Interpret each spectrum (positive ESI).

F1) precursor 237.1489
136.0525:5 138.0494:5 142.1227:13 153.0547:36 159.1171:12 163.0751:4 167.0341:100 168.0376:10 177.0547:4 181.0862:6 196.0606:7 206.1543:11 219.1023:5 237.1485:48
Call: Likely formula C14H20O3 ([M+H]+, ion C14H21O3+). Some main peaks are unassigned, so the spectrum may be mixed. RT = 3.3 min

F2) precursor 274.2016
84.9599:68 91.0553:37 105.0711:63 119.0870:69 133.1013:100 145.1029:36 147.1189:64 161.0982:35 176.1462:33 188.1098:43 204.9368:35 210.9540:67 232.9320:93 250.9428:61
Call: Best ion formula, uncertain: C14H28NO4+. A better scan would help confirm this. Some main peaks are unassigned, so the spectrum may be mixed. RT = 3.3 min

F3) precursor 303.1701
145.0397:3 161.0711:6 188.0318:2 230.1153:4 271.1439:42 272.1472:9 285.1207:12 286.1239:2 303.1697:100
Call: Neutral losses: CH4O to 271.1439. Ranked ion formulas (unconfirmed): C17H23N2O3+ 0.18. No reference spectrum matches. RT = 3.3 min

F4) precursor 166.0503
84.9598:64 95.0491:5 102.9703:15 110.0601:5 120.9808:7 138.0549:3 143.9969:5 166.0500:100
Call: Probably not a sample metabolite as such: calcium adduct ion, CaC2H12N3O3+. RT = 3.4 min

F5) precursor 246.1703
109.1013:59[C8H13+] 123.1169:16[C9H15+] 124.0870:100 127.1118:39[C8H15O+] 133.1013:52[C10H13+] 137.0962:9[C9H13O+] 151.1119:32[C10H15O+ (C2H9NO3 lost)] 161.0961:20[C11H13O+ (CH11NO3 lost)] 173.1174:19[C9H17O3+ (C3H7NO lost)] 179.1068:54[C11H15O2+ (CH9NO2 lost)] 197.1173:55[C11H17O3+ (CH7NO lost)] 211.1330:20[C12H19O3+ (H2O + NH3 lost)] 215.1280:21[C11H19O4+ (CH5N lost)] 228.1315:9
Call: Likely formula C12H20O4 ([M+NH4]+, ion C12H24NO4+). RT = 3.4 min

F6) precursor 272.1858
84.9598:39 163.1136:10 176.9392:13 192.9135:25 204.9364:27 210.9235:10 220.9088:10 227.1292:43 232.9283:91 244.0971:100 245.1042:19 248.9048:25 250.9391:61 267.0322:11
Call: Best ion formula, uncertain: C14H26NO4+. Some main peaks are unassigned, so the spectrum may be mixed. RT = 3.4 min

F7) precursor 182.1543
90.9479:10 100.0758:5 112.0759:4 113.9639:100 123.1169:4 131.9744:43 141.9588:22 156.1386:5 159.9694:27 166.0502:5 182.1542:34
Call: Best ion formula, uncertain: C11H20NO+. Another ion of the same compound would help confirm this. Some main peaks are unassigned, so the spectrum may be mixed. RT = 3.4 min

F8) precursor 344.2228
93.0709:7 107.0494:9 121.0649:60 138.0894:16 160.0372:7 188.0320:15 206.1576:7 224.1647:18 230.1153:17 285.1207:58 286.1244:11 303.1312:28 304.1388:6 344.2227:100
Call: Best ion formula, uncertain: C21H30NO3+. A better scan would help confirm this. RT = 3.4 min

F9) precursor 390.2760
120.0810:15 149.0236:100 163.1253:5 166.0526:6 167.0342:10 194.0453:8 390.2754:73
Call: Fragments with one fitting formula: 120.0810 C8H10N+. Possible markers: 120.0810 (phenylalanine immonium). Ranked ion formulas (unconfirmed): C20H41NO4P+ 0.11. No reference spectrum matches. RT = 3.4 min

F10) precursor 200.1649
88.9687:7 95.0493:8[C6H7O+] 100.0767:5[C5H10NO+] 112.0759:11[C6H10NO+ (C5H12O lost)] 128.9509:33 131.9745:14 135.9454:12 146.9615:21 149.9869:5 153.9560:6 158.9615:13 159.9699:5 182.1542:100[C11H20NO+ (H2O lost)] 183.1575:16
Call: Best ion formula, uncertain: C11H22NO2+. RT = 3.4 min

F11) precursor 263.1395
98.0965:3[C6H12N+] 110.0602:3[C6H8NO+] 138.0551:6[C7H8NO2+] 150.0551:1[C8H8NO2+] 166.0501:26[C8H8NO3+ (C6H11N lost)] 167.0536:3 193.0611:5[C9H9N2O3+ (C5H10 lost)] 219.1497:2[C13H19N2O+ (CO2 lost)] 263.1391:100[C14H19N2O3+ precursor]
Call: Best ion formula, uncertain: C14H19N2O3+. A better scan would help confirm this. RT = 3.4 min

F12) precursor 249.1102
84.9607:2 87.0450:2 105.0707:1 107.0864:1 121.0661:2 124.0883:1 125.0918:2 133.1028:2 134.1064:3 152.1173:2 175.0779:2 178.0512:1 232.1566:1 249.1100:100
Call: Best ion formula, uncertain: C12H18NaO4+. RT = 3.4 min

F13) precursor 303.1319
90.9769:6 138.0893:9[C6H13NNaO+] 145.0414:5 160.0371:11[C7H7NNaO2+] 161.0712:17[C9H9N2O+] 188.0320:14[C8H7NNaO3+] 230.1154:22[C12H17NNaO2+ (C2H3NO2 lost)] 271.1158:5 271.1441:100 272.1472:20 285.1208:72[C14H18N2NaO3+ (H2O lost)] 286.1245:14
Call: Likely formula C14H20N2O4 ([M+Na]+, ion C14H20N2NaO4+). Another ion of the same compound would help confirm this. RT = 3.4 min

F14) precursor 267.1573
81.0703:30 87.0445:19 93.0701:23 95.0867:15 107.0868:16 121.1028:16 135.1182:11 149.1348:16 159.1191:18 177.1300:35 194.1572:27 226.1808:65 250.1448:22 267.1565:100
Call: Best ion formula, uncertain: C13H24NaO4+. RT = 3.4 min

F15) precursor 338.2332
88.1123:66[C5H14N+] 102.0916:12[C5H12NO+] 173.0964:6[C12H13O+] 175.1121:6[C12H15O+] 179.0706:38[C10H11O3+] 180.0738:4 201.0909:14 203.1070:8 219.1018:15 221.1176:100[C13H17O3+] 222.1208:19 320.1091:5 320.1859:5 338.2380:5
Call: Best ion formula, uncertain: C19H32NO4+. RT = 3.4 min

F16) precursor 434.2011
81.0706:9[C6H9+] 89.0606:10[C4H9O2+] 95.0498:10[C6H7O+] 105.0708:17[C8H9+] 121.0662:32 213.1311:12 231.1414:22 233.1567:9 249.1488:100[C15H21O3+] 250.1559:18[C15H22O3+•] 259.1368:26 333.1342:55[C18H21O6+] 351.1501:22 385.1543:18
Call: Best ion formula, uncertain: C19H32NO10+. A better scan would help confirm this. RT = 3.4 min

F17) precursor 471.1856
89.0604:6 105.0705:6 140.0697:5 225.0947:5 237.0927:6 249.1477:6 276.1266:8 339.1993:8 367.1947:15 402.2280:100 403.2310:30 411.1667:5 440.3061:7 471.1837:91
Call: Best ion formula, uncertain: C20H32NaO11+. A better scan would help confirm this. Some main peaks are unassigned, so the spectrum may be mixed. RT = 3.4 min

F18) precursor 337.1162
88.1122:14 105.0701:7[C8H9+] 160.0372:16[C7H7NNaO2+] 172.0735:28[C9H11NNaO+] 179.0705:9[C10H11O3+] 188.0319:15[C8H7NNaO3+] 219.1053:4 221.1174:18[C13H17O3+] 232.9323:5 264.0995:23[C15H15NNaO2+ (C2H3NO2 lost)] 265.1026:6 319.1053:100[C17H16N2NaO3+ (H2O lost)] 320.1086:23 337.1161:33[C17H18N2NaO4+ precursor]
Call: Likely formula C17H18N2O4 ([M+Na]+, ion C17H18N2NaO4+). RT = 3.4 min

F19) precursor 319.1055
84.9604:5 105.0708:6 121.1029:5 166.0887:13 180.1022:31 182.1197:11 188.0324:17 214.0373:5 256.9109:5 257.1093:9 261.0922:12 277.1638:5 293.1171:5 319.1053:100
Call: Best ion formula, uncertain: C17H16N2NaO3+. Another ion of the same compound would help confirm this. RT = 3.4 min

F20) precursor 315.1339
105.0701:100[C8H9+] 106.0733:11 132.0684:11[C8H8N2+•] 133.0762:9[C8H9N2+] 138.0550:10[C7H8NO2+] 145.0780:5 149.1091:4 150.0916:27[C9H12NO+] 166.0524:6 232.9319:5 276.1563:21 285.1597:15 286.1487:6 297.1270:6
Call: Likely formula C17H18N2O4 ([M+H]+, ion C17H19N2O4+). RT = 3.5 min

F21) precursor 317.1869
81.0707:7[C6H9+] 83.0866:3[C6H11+] 99.0446:3[C5H7O2+] 105.0709:4[C8H9+] 132.0686:20[C8H8N2+•] 133.0775:11 145.0774:4 180.1036:3 188.0334:3 257.0954:3 257.1685:3 276.1570:30 285.1591:21[C17H21N2O2+ (CH4O lost)] 317.1861:100[C18H25N2O3+ precursor]
Call: Best ion formula, uncertain: C18H25N2O3+. Class: Quinolines and derivatives. RT = 3.5 min

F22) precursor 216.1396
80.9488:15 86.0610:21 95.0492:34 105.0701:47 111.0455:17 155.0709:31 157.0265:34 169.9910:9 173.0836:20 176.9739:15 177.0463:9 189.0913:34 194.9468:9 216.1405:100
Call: Fragments with one fitting formula: 105.0701 C8H9+, 95.0492 C6H7O+, 86.0610 C4H8NO+. No formula scored well. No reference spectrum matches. RT = 3.5 min

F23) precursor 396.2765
112.0757:9[C6H10NO+] 145.1027:3 184.0746:4 210.1493:15[C12H20NO2+] 215.1180:4 244.1580:5 254.1751:71[C14H24NO3+] 255.1784:15 259.1058:22 268.1951:3 396.2755:100[C22H38NO5+ precursor]
Call: Best ion formula, uncertain: C22H38NO5+. RT = 3.5 min.
Possible structures for C22H34O5 [M+NH4]+ (probability): Pleuromutilin, C=CC1(C)CC(OC(=O)CO)C2(C)C(C)CCC3(CCC(=O)C32)C(C)C1O (0.10); not listed (0.90)

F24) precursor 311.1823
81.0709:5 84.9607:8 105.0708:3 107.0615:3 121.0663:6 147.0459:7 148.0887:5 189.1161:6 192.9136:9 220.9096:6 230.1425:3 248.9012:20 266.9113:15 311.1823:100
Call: Fragments with one fitting formula: 105.0708 C8H9+. No formula scored well. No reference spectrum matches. RT = 3.5 min

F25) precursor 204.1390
79.0546:4[C6H7+] 93.0700:8[C7H9+] 94.0654:12[C6H8N+] 112.0758:5[C6H10NO+ (C7H8 lost)] 120.0811:8[C8H10N+ (C5H8O lost)] 122.0601:9[C7H8NO+ (C6H10 lost)] 136.0758:12[C8H10NO+ (C5H8 lost)] 139.9824:12 141.9783:4 148.0760:12[C9H10NO+ (C4H8 lost)] 150.0317:7 176.1436:7[C12H18N+ (CO lost)] 186.1281:5[C13H16N+ (H2O lost)] 204.1386:100[C13H18NO+ precursor]
Call: Best ion formula, uncertain: C13H18NO+. Another ion of the same compound would help confirm this. RT = 3.5 min

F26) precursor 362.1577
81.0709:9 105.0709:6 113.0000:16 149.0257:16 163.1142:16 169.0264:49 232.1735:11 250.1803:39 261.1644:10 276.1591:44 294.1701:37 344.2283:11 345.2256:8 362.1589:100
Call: No formula scored well. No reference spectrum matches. RT = 3.5 min

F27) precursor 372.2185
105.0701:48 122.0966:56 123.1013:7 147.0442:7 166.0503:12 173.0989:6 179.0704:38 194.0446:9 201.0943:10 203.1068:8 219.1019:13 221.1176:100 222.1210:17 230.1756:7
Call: Fragments with one fitting formula: 122.0966 C8H12N+, 105.0701 C8H9+. No formula scored well. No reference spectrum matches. RT = 3.5 min

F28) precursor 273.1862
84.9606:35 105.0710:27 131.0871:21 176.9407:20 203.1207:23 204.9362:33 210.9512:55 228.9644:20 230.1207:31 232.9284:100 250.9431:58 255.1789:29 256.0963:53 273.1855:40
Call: No formula scored well. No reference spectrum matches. RT = 3.5 min

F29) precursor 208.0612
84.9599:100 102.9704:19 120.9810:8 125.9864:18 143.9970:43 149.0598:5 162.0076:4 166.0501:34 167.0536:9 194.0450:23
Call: Probably not a sample metabolite as such: calcium adduct ion, CaC4H14N3O4+. RT = 3.5 min

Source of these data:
Organism or sample type: Zea mays
Acquired on: Q-Exactive
Preparation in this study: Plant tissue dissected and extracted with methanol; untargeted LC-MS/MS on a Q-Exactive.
Extract: methanol
Material: corn plant tissue
Treatment: untreated control
Data set: Corn-Bacillus Interaction V
Tags: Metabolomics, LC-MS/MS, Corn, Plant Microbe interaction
